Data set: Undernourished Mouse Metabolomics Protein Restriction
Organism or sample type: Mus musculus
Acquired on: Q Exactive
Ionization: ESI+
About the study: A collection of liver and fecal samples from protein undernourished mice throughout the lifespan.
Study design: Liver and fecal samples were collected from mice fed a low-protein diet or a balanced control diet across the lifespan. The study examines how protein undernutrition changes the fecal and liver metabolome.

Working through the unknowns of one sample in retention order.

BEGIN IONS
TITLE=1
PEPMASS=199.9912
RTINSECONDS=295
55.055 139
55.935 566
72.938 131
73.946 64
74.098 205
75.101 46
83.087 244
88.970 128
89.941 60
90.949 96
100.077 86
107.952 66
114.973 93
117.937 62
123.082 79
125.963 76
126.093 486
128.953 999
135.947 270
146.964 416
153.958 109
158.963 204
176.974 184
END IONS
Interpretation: Likely inorganic or metal-containing ion.

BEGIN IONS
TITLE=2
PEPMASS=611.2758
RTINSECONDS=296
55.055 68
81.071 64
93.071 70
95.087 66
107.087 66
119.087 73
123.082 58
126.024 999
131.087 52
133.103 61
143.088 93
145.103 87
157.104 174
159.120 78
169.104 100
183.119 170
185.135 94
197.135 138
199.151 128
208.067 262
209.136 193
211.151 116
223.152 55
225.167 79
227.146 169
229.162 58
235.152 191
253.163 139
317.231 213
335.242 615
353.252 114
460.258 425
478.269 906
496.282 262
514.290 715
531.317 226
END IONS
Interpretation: Neutral losses: SO3 to 531.317. By mass alone: 95.087 C7H11+, 93.071 C7H9+, 55.055 C4H7+.

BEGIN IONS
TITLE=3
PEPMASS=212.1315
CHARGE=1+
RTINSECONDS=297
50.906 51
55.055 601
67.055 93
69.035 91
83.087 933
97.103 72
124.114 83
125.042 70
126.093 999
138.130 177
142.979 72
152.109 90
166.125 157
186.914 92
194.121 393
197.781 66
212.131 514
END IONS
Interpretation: Neutral losses: H2O to 194.121, CH2O2 to 166.125, C2H2O3 to 138.130.

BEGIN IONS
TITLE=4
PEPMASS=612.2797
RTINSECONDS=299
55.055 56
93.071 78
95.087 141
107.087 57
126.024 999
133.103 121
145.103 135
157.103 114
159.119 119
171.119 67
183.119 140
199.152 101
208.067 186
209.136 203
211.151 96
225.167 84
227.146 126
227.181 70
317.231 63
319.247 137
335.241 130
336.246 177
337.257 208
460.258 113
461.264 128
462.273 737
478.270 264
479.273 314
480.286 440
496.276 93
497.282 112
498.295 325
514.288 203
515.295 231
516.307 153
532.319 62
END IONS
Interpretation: By mass alone: 93.071 C7H9+, 55.055 C4H7+.

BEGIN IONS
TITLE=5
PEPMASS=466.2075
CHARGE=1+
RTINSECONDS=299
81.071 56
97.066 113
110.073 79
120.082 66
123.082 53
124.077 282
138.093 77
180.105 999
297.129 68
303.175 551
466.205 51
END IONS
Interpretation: By mass alone: 123.082 C8H11O+, 97.066 C6H9O+.

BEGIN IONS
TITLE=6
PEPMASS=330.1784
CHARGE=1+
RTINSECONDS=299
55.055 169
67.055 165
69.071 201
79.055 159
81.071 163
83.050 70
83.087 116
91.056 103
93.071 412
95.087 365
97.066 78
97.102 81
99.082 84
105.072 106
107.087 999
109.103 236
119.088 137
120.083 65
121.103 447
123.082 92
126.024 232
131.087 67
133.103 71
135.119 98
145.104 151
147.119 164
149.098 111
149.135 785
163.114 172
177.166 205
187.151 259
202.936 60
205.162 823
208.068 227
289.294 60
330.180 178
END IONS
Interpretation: Tentative composition C13H24N5O5+. This spectrum alone may not be enough to confirm it. Much of the strong signal is not assigned to this ion.

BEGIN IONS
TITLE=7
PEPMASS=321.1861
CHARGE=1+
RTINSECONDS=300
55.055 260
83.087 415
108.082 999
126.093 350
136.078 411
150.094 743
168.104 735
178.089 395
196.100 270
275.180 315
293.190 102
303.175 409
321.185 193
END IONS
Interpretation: Neutral losses: H2O to 303.175, CO to 293.190, CH2O2 to 275.180. By mass alone: 83.087 C6H11+, 55.055 C4H7+.

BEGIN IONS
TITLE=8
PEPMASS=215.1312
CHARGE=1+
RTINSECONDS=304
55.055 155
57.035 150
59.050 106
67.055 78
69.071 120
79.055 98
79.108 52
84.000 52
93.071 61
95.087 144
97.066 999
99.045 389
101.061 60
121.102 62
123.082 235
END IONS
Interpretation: By mass alone: 121.102 C9H13+, 93.071 C7H9+, 79.055 C6H7+, 69.071 C5H9+, 67.055 C5H7+, 55.055 C4H7+.

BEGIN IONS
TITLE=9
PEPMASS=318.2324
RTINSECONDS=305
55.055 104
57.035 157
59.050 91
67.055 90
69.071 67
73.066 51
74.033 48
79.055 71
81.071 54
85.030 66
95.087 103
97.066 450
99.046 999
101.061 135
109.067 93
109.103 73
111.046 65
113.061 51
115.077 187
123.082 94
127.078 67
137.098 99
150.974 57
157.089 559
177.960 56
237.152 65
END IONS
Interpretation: By mass alone: 113.061 C6H9O2+, 81.071 C6H9+, 79.055 C6H7+, 73.066 C4H9O+, 69.071 C5H9+, 67.055 C5H7+, 59.050 C3H7O+, 57.035 C3H5O+, 55.055 C4H7+.

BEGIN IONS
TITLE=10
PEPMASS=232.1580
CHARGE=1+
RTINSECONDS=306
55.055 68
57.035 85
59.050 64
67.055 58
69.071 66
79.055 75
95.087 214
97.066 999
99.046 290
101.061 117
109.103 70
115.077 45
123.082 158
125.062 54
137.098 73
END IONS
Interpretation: By mass alone: 69.071 C5H9+, 67.055 C5H7+, 55.055 C4H7+.

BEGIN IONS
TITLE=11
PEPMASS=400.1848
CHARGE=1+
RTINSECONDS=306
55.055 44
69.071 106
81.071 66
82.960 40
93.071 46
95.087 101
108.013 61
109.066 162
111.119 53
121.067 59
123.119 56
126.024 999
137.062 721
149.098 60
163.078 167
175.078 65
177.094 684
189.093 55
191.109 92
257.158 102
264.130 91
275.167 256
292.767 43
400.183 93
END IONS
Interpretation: By mass alone: 81.071 C6H9+, 69.071 C5H9+.

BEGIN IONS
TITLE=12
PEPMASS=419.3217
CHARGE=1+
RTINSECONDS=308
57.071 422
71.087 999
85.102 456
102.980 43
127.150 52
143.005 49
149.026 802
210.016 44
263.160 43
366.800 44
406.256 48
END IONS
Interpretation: By mass alone: 85.102 C6H13+, 71.087 C5H11+, 57.071 C4H9+.

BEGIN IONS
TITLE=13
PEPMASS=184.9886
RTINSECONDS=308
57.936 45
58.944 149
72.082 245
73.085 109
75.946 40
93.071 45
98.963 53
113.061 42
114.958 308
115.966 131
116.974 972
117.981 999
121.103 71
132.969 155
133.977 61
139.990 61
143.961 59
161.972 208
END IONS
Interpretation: Likely inorganic or metal-containing ion.

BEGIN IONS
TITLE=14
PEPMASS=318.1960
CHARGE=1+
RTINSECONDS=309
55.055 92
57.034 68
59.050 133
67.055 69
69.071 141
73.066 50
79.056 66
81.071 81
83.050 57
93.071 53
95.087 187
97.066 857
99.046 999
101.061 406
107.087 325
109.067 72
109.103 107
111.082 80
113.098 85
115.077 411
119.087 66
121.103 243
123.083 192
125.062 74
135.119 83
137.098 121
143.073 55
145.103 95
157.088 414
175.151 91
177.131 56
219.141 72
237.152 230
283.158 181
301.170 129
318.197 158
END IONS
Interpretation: Neutral losses: NH3 to 301.170, H2O + NH3 to 283.158. By mass alone: 95.087 C7H11+, 93.071 C7H9+, 83.050 C5H7O+, 81.071 C6H9+, 69.071 C5H9+, 67.055 C5H7+, 59.050 C3H7O+, 57.034 C3H5O+, 55.055 C4H7+.

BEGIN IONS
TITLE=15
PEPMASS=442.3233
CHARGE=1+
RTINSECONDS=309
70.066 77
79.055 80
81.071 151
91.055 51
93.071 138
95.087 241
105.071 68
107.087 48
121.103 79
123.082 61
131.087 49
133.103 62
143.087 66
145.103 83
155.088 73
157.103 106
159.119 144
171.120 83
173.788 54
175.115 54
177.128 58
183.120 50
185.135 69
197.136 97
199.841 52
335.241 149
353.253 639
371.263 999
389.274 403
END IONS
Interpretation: By mass alone: 105.071 C8H9+, 91.055 C7H7+, 81.071 C6H9+, 79.055 C6H7+, 70.066 C4H8N+.

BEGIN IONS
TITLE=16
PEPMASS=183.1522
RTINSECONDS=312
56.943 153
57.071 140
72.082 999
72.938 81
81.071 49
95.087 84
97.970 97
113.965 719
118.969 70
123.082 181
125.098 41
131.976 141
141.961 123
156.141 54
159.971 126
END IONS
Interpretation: By mass alone: 72.082 C4H10N+, 57.071 C4H9+.
